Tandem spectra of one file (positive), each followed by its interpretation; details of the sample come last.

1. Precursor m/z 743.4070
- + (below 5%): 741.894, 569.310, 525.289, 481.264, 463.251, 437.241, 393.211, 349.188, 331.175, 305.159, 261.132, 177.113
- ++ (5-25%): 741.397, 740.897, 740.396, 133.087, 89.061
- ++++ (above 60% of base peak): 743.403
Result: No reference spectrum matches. No confident formula. Small ions: 89.061 C4H9O2+. tR 273 s.

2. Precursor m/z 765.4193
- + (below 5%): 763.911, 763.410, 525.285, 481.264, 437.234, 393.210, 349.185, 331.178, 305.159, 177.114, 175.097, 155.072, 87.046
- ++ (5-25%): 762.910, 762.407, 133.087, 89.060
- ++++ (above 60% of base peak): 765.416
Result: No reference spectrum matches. No confident formula. Small ions: 89.060 C4H9O2+, 87.046 C4H7O2+. tR 274 s.

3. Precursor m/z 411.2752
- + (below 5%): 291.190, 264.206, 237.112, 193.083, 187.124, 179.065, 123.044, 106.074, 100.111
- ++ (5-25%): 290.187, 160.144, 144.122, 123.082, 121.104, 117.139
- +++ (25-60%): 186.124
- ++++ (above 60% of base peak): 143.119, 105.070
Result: Likely CC(NC(=O)NCCCCCCNC(=O)NC(C)c1ccccc1)c1ccccc1 (C24H34N4O2, [M+H]+). Class: Benzene and substituted derivatives. Confidence 0.76. tR 348 s.
Peaks: m/z 105.070 C8H9+; m/z 117.139 C6H17N2+; m/z 121.104 C9H13+; m/z 143.119 C7H15N2O+; m/z 186.124 C8H16N3O2+; m/z 290.187 C16H24N3O2+
Ranked candidates for C24H34N4O2 [M+H]+: 0.76 CC(NC(=O)NCCCCCCNC(=O)NC(C)c1ccccc1)c1ccccc1; 0.24 other

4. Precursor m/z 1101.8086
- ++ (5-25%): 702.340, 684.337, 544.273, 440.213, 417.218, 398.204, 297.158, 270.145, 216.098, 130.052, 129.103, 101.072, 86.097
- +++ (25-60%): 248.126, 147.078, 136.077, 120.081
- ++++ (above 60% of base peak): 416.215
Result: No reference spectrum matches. No confident formula. Small ions: 101.072 C4H9N2O+, 86.097 C5H12N+. tR 367 s.

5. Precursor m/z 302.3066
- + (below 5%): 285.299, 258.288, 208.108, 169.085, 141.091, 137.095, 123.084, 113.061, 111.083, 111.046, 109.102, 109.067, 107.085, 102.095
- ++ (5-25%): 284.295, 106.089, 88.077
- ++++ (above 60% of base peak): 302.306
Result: Likely formula C18H39NO2 ([M+H]+, ion C18H40NO2+). tR 389 s.

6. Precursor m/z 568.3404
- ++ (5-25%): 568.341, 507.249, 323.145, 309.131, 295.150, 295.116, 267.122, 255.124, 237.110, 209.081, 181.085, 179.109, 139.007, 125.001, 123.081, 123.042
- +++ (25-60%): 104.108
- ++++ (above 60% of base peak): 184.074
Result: Probably LPC 22:6, C30H50NO7P, as [M+H]+. Confidence 0.71. tR 410 s.
Peaks: m/z 104.108 C5H14NO+; m/z 125.001 C2H6O4P+; m/z 179.109 C11H15O2+; m/z 184.074 C5H15NO4P+; m/z 295.116 C22H15O+; m/z 309.131 C23H17O+; m/z 323.145 C17H24O4P+; m/z 568.341 C30H51NO7P+ precursor

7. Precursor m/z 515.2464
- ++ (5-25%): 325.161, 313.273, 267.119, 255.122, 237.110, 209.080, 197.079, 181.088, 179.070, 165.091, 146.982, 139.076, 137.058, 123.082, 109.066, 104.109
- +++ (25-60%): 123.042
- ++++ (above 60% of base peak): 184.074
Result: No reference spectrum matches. No confident formula. Small ions: 104.109 C5H14NO+. tR 413 s.

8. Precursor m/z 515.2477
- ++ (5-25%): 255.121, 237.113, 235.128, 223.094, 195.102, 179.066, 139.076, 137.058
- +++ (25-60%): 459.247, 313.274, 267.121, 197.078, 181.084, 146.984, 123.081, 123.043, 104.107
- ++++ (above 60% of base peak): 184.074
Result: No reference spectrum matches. No confident formula. Small ions: 104.107 C5H14NO+. tR 415 s.

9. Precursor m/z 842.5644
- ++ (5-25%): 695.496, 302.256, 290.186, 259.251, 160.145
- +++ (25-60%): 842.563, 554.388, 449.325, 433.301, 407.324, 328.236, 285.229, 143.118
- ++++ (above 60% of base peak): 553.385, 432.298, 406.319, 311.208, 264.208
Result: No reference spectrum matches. No confident formula. Small ions: 160.145 C7H18N3O+. tR 417 s.

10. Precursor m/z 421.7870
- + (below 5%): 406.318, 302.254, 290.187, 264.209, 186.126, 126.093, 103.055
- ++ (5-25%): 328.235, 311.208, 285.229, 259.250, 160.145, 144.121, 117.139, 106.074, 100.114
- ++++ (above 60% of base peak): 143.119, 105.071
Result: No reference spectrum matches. No confident formula. Small ions: 160.145 C7H18N3O+, 117.139 C6H17N2+, 105.071 C8H9+, 100.114 C6H14N+. tR 418 s.

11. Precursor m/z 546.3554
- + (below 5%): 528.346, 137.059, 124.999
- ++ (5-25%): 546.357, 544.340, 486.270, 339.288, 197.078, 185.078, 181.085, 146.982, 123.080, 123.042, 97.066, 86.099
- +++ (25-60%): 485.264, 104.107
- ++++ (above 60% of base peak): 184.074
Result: A weak lead: LPC 20:3, C28H52NO7P, [M+H]+. Confidence 0.59. tR 430 s.
Peaks: m/z 97.066 C6H9O+; m/z 104.107 C5H14NO+; m/z 184.074 C5H15NO4P+; m/z 528.346 C28H51NO6P+; m/z 546.357 C28H53NO7P+ precursor

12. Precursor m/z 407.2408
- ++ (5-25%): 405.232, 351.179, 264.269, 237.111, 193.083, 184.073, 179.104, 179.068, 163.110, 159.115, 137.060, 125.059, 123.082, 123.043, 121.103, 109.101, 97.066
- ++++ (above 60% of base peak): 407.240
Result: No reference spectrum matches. No confident formula. Mass differences fit C4H8 to 351.179. Small ions: 121.103 C9H13+. tR 500 s.

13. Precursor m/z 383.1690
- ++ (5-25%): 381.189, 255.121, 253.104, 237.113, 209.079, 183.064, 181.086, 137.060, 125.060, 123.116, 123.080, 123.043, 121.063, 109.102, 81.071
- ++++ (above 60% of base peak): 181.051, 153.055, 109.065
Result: Tentative composition C19H27O8+. The call may need more than this one scan. Confidence 0.56. tR 500 s.
Peaks: m/z 81.071 C6H9+; m/z 109.065 C7H9O+; m/z 109.102 C8H13+; m/z 123.116 C9H15+; m/z 125.060 C7H9O2+; m/z 153.055 C8H9O3+; m/z 181.051 C9H9O4+

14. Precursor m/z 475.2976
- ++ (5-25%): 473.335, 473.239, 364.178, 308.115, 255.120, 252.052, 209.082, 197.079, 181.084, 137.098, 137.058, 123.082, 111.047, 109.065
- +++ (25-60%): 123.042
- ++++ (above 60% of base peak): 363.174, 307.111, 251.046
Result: Likely formula C28H43O4P ([M+H]+, ion C28H44O4P+). Confidence 0.86. tR 502 s.
Peaks: m/z 109.065 C7H9O+; m/z 137.098 C9H13O+; m/z 251.046 C12H12O4P+; m/z 307.111 C16H20O4P+; m/z 363.174 C20H28O4P+
Ranked candidates for C28H43O4P [M+H]+: 0.44 bis(2,4-ditert-butylphenyl) hydrogen phosphate, CC(C)(C)c1ccc(OP(=O)(O)Oc2ccc(C(C)(C)C)cc2C(C)(C)C)c(C(C)(C)C)c1; 0.07 bis(2,6-ditert-butylphenyl) hydrogen phosphate, CC(C)(C)c1cccc(C(C)(C)C)c1OP(=O)(O)Oc1c(C(C)(C)C)cccc1C(C)(C)C; 0.04 bis(4-tert-butylphenyl) 2-ethylhexyl phosphate, CCCCC(CC)COP(=O)(Oc1ccc(C(C)(C)C)cc1)Oc1ccc(C(C)(C)C)cc1; 0.03 CC(C)(C)CC(C)(C)c1ccc(OP(=O)(O)Oc2ccc(C(C)(C)CC(C)(C)C)cc2)cc1; 0.42 other

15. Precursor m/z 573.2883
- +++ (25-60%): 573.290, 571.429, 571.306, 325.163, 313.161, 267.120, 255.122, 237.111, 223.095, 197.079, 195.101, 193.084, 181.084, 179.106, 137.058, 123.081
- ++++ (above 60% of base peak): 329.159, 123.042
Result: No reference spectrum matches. Ranked ion formulas (unconfirmed): C26H46NaO12+ 0.10. tR 565 s.

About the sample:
Source given for the study: Homo sapiens
Mass spectrometer: maXis
This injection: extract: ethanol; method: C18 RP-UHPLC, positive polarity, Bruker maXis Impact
Data set: CIAO C18-LC-MS/MS Positive Polarity
Keywords: fecal, plasma, food
